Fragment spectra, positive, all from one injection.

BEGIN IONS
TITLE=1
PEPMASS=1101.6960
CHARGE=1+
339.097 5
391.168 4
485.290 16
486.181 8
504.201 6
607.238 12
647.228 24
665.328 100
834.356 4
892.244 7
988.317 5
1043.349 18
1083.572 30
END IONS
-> [M+H]+ of C60H92N8O11; a weak lead is Aureobasidin A, CCC(C)C1NC(=O)C2CCCN2C(=O)C(Cc2ccccc2)N(C)C(=O)C(Cc2ccccc2)NC(=O)C(C(C)C)N(C)C(=O)C(C(C)CC)OC(=O)C(C(C)(C)O)N(C)C(=O)C(CC(C)C)NC(=O)C(C(C)C)N(C)C1=O or something close to it. A better scan would help confirm this. Estimated probability 0.52. Retention time: 14.5 min. Collision energy 35.
Assigned peaks: 647.228 = C34H35N2O11+
Structure candidates for C60H92N8O11 [M+H]+, most likely first: Aureobasidin A, CCC(C)C1NC(=O)C2CCCN2C(=O)C(Cc2ccccc2)N(C)C(=O)C(Cc2ccccc2)NC(=O)C(C(C)C)N(C)C(=O)C(C(C)CC)OC(=O)C(C(C)(C)O)N(C)C(=O)C(CC(C)C)NC(=O)C(C(C)C)N(C)C1=O: 0.52; CCC(C)C1OC(=O)C(C(C)(C)O)N(C)C(=O)C(CC(C)C)NC(=O)C(C(C)C)N(C)C(=O)C(CC(C)C)NC(=O)C2CCCN2C(=O)C(Cc2ccccc2)N(C)C(=O)C(Cc2ccccc2)NC(=O)C(C(C)C)N(C)C1=O: 0.07; CCC(C)C1NC(=O)C2CCCN2C(=O)C(Cc2ccccc2)N(C)C(=O)C(Cc2ccccc2)NC(=O)C(C(C)C)N(C)C(=O)C(C(C)CC)OC(=O)C(C(O)CC)N(C)C(=O)C(CC(C)C)NC(=O)C(C(C)C)N(C)C1=O: 0.03; none of these: 0.38

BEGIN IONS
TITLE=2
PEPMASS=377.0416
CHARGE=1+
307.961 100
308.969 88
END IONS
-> Reads as inorganic or metal-containing ion. Estimated probability 0.65. Retention time: 14.5 min. Collision energy 35.

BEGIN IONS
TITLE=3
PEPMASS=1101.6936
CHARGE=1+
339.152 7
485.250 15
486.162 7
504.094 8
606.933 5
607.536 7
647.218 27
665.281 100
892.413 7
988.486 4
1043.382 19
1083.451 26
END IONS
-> [M+H]+ of C60H92N8O11; a weak lead is Aureobasidin A, CCC(C)C1NC(=O)C2CCCN2C(=O)C(Cc2ccccc2)N(C)C(=O)C(Cc2ccccc2)NC(=O)C(C(C)C)N(C)C(=O)C(C(C)CC)OC(=O)C(C(C)(C)O)N(C)C(=O)C(CC(C)C)NC(=O)C(C(C)C)N(C)C1=O or something close to it. Estimated probability 0.62. Retention time: 14.5 min. Collision energy 35.
Assigned peaks: 665.281 = C34H41N4O10+
Structure candidates for C60H92N8O11 [M+H]+, most likely first: Aureobasidin A, CCC(C)C1NC(=O)C2CCCN2C(=O)C(Cc2ccccc2)N(C)C(=O)C(Cc2ccccc2)NC(=O)C(C(C)C)N(C)C(=O)C(C(C)CC)OC(=O)C(C(C)(C)O)N(C)C(=O)C(CC(C)C)NC(=O)C(C(C)C)N(C)C1=O: 0.62; none of these: 0.38

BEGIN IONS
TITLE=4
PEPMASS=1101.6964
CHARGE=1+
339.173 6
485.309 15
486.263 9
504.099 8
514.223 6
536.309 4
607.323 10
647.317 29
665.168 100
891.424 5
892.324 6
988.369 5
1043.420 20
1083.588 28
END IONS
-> Tentative composition C60H93N8O11+. Some main peaks are unassigned, so the spectrum may be mixed. Retention time: 14.6 min. Collision energy 35.

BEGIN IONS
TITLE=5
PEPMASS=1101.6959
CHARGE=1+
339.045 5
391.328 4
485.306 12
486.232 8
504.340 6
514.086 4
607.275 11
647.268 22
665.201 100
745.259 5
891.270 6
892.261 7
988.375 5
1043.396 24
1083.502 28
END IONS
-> [M+H]+ of C60H92N8O11; a weak lead is Aureobasidin A, CCC(C)C1NC(=O)C2CCCN2C(=O)C(Cc2ccccc2)N(C)C(=O)C(Cc2ccccc2)NC(=O)C(C(C)C)N(C)C(=O)C(C(C)CC)OC(=O)C(C(C)(C)O)N(C)C(=O)C(CC(C)C)NC(=O)C(C(C)C)N(C)C1=O or something close to it. A better scan would help confirm this. Estimated probability 0.52. Retention time: 14.6 min. Collision energy 35.
Assigned peaks: 665.201 = C29H29N8O11+
Structure candidates for C60H92N8O11 [M+H]+, most likely first: Aureobasidin A, CCC(C)C1NC(=O)C2CCCN2C(=O)C(Cc2ccccc2)N(C)C(=O)C(Cc2ccccc2)NC(=O)C(C(C)C)N(C)C(=O)C(C(C)CC)OC(=O)C(C(C)(C)O)N(C)C(=O)C(CC(C)C)NC(=O)C(C(C)C)N(C)C1=O: 0.52; CCC(C)C1OC(=O)C(C(C)(C)O)N(C)C(=O)C(CC(C)C)NC(=O)C(C(C)C)N(C)C(=O)C(CC(C)C)NC(=O)C2CCCN2C(=O)C(Cc2ccccc2)N(C)C(=O)C(Cc2ccccc2)NC(=O)C(C(C)C)N(C)C1=O: 0.07; CCC(C)C1NC(=O)C2CCCN2C(=O)C(Cc2ccccc2)N(C)C(=O)C(Cc2ccccc2)NC(=O)C(C(C)C)N(C)C(=O)C(C(C)CC)OC(=O)C(C(O)CC)N(C)C(=O)C(CC(C)C)NC(=O)C(C(C)C)N(C)C1=O: 0.03; none of these: 0.38

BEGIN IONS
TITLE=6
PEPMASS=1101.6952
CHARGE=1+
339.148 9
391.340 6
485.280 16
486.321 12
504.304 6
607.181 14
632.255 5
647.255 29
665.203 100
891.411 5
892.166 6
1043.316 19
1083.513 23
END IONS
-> [M+H]+ of C60H92N8O11; a weak lead is Aureobasidin A, CCC(C)C1NC(=O)C2CCCN2C(=O)C(Cc2ccccc2)N(C)C(=O)C(Cc2ccccc2)NC(=O)C(C(C)C)N(C)C(=O)C(C(C)CC)OC(=O)C(C(C)(C)O)N(C)C(=O)C(CC(C)C)NC(=O)C(C(C)C)N(C)C1=O or something close to it. A better scan would help confirm this. Estimated probability 0.52. Retention time: 14.6 min. Collision energy 35.
Assigned peaks: 607.181 = C28H27N6O10+
Structure candidates for C60H92N8O11 [M+H]+, most likely first: Aureobasidin A, CCC(C)C1NC(=O)C2CCCN2C(=O)C(Cc2ccccc2)N(C)C(=O)C(Cc2ccccc2)NC(=O)C(C(C)C)N(C)C(=O)C(C(C)CC)OC(=O)C(C(C)(C)O)N(C)C(=O)C(CC(C)C)NC(=O)C(C(C)C)N(C)C1=O: 0.52; CCC(C)C1OC(=O)C(C(C)(C)O)N(C)C(=O)C(CC(C)C)NC(=O)C(C(C)C)N(C)C(=O)C(CC(C)C)NC(=O)C2CCCN2C(=O)C(Cc2ccccc2)N(C)C(=O)C(Cc2ccccc2)NC(=O)C(C(C)C)N(C)C1=O: 0.07; CCC(C)C1NC(=O)C2CCCN2C(=O)C(Cc2ccccc2)N(C)C(=O)C(Cc2ccccc2)NC(=O)C(C(C)C)N(C)C(=O)C(C(C)CC)OC(=O)C(C(O)CC)N(C)C(=O)C(CC(C)C)NC(=O)C(C(C)C)N(C)C1=O: 0.03; none of these: 0.38

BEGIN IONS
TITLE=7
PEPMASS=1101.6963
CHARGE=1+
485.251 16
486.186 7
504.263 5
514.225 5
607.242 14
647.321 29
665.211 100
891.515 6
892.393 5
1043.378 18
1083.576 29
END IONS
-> [M+H]+ of C60H92N8O11; a weak lead is Aureobasidin A, CCC(C)C1NC(=O)C2CCCN2C(=O)C(Cc2ccccc2)N(C)C(=O)C(Cc2ccccc2)NC(=O)C(C(C)C)N(C)C(=O)C(C(C)CC)OC(=O)C(C(C)(C)O)N(C)C(=O)C(CC(C)C)NC(=O)C(C(C)C)N(C)C1=O or something close to it. Estimated probability 0.62. Retention time: 14.7 min. Collision energy 35.
Structure candidates for C60H92N8O11 [M+H]+, most likely first: Aureobasidin A, CCC(C)C1NC(=O)C2CCCN2C(=O)C(Cc2ccccc2)N(C)C(=O)C(Cc2ccccc2)NC(=O)C(C(C)C)N(C)C(=O)C(C(C)CC)OC(=O)C(C(C)(C)O)N(C)C(=O)C(CC(C)C)NC(=O)C(C(C)C)N(C)C1=O: 0.62; none of these: 0.38

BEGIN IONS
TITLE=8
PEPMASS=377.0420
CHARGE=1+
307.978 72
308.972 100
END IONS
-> Reads as inorganic or metal-containing ion. A better scan would help confirm this. Estimated probability 0.78. Retention time: 14.7 min. Collision energy 35.

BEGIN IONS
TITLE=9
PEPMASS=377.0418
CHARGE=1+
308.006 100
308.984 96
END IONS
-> Reads as inorganic or metal-containing ion. A better scan would help confirm this. Estimated probability 0.78. Retention time: 14.8 min. Collision energy 35.

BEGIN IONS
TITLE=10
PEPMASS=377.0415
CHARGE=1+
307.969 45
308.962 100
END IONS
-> Reads as inorganic or metal-containing ion. Estimated probability 0.80. Retention time: 14.8 min. Collision energy 35.

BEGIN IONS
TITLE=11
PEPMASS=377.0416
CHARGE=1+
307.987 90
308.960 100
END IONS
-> Reads as inorganic or metal-containing ion. A better scan would help confirm this. Estimated probability 0.78. Retention time: 14.8 min. Collision energy 35.

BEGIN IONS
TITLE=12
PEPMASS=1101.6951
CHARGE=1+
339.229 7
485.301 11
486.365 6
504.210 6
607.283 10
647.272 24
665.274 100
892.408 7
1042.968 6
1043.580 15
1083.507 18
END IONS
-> [M+H]+ of C60H92N8O11; a weak lead is Aureobasidin A, CCC(C)C1NC(=O)C2CCCN2C(=O)C(Cc2ccccc2)N(C)C(=O)C(Cc2ccccc2)NC(=O)C(C(C)C)N(C)C(=O)C(C(C)CC)OC(=O)C(C(C)(C)O)N(C)C(=O)C(CC(C)C)NC(=O)C(C(C)C)N(C)C1=O or something close to it. Estimated probability 0.56. Retention time: 15.0 min. Collision energy 35.
Structure candidates for C60H92N8O11 [M+H]+, most likely first: Aureobasidin A, CCC(C)C1NC(=O)C2CCCN2C(=O)C(Cc2ccccc2)N(C)C(=O)C(Cc2ccccc2)NC(=O)C(C(C)C)N(C)C(=O)C(C(C)CC)OC(=O)C(C(C)(C)O)N(C)C(=O)C(CC(C)C)NC(=O)C(C(C)C)N(C)C1=O: 0.56; none of these: 0.44

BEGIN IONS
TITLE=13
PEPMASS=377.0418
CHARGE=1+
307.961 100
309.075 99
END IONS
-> Reads as inorganic or metal-containing ion. A better scan would help confirm this. Estimated probability 0.78. Retention time: 15.0 min. Collision energy 35.

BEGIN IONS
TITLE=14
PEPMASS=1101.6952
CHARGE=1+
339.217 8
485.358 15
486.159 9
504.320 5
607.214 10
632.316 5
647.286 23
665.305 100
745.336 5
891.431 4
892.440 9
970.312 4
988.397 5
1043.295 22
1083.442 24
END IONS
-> [M+H]+ of C60H92N8O11; a weak lead is Aureobasidin A, CCC(C)C1NC(=O)C2CCCN2C(=O)C(Cc2ccccc2)N(C)C(=O)C(Cc2ccccc2)NC(=O)C(C(C)C)N(C)C(=O)C(C(C)CC)OC(=O)C(C(C)(C)O)N(C)C(=O)C(CC(C)C)NC(=O)C(C(C)C)N(C)C1=O or something close to it. Estimated probability 0.56. Retention time: 15.0 min. Collision energy 35.

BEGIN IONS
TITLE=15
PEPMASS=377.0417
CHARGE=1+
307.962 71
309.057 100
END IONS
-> Reads as inorganic or metal-containing ion. A better scan would help confirm this. Estimated probability 0.78. Retention time: 15.0 min. Collision energy 35.

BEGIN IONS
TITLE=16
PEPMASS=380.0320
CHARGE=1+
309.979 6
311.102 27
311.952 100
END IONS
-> Reads as inorganic or metal-containing ion. A better scan would help confirm this. Estimated probability 0.78. Retention time: 15.0 min. Collision energy 35.

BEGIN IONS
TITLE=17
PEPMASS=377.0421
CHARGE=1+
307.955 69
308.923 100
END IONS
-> Reads as metal adduct ion. Estimated probability 0.58. Retention time: 15.1 min. Collision energy 35.

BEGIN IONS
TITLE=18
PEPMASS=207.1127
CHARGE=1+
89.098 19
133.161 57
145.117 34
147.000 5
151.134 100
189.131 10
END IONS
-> Tentative composition C11H15N2O2+. Another ion of the same compound would help confirm this. Some main peaks are unassigned, so the spectrum may be mixed. Retention time: 15.2 min. Collision energy 35.

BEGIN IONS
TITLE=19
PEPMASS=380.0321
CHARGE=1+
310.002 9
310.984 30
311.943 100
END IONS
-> Reads as inorganic or metal-containing ion. A better scan would help confirm this. Estimated probability 0.78. Retention time: 15.2 min. Collision energy 35.

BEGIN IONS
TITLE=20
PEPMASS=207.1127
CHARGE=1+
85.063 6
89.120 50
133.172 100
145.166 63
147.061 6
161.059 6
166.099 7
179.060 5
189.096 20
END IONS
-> Tentative composition C11H15N2O2+. Another ion of the same compound would help confirm this. Some main peaks are unassigned, so the spectrum may be mixed. Retention time: 15.2 min. Collision energy 35.

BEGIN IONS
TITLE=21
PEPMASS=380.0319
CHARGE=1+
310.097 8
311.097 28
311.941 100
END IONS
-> Reads as inorganic or metal-containing ion. A better scan would help confirm this. Estimated probability 0.78. Retention time: 15.2 min. Collision energy 35.

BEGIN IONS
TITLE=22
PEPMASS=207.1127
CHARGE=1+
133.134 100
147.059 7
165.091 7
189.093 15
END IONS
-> Tentative composition C11H15N2O2+. Another ion of the same compound would help confirm this. Some main peaks are unassigned, so the spectrum may be mixed. Retention time: 15.2 min. Collision energy 35.

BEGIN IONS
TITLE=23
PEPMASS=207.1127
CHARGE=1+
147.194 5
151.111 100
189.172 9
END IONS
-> Tentatively Phenylalanine, NC(Cc1ccccc1)C(=O)O (C9H11NO2, [M+CH3CN+H]+). Another ion of the same compound would help confirm this. Estimated probability 0.51. Retention time: 15.3 min. Collision energy 35.
Assigned peaks: 151.111 = C10H15O+ loss of CN2O

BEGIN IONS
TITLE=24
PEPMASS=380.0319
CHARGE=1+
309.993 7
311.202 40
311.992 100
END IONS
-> Reads as inorganic or metal-containing ion. A better scan would help confirm this. Estimated probability 0.78. Retention time: 15.3 min. Collision energy 35.

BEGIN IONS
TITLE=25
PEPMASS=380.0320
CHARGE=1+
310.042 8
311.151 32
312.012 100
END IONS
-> Reads as inorganic or metal-containing ion. A better scan would help confirm this. Estimated probability 0.78. Retention time: 15.3 min. Collision energy 35.

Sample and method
Organism listed for the study: Spinacia oleracea
Instrument: LTQ-FT (Thermo Fisher Scientific)
This injection: cultivar: Wasesaradaakari; organism: Spinacia oleracea; treatment: no film; tissue: leaf
